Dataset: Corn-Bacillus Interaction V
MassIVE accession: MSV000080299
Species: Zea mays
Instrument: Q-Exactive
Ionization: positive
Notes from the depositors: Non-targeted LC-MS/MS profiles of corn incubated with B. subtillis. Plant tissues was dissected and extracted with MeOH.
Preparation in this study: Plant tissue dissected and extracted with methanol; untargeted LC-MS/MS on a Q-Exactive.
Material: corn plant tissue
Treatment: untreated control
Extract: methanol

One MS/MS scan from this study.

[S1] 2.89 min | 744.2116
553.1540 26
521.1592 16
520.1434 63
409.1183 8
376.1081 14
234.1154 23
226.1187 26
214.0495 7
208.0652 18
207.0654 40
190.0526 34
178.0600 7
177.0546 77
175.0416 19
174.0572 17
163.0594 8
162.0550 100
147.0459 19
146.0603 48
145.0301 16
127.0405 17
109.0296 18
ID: Small ions: 109.0296 C6H5O2+.
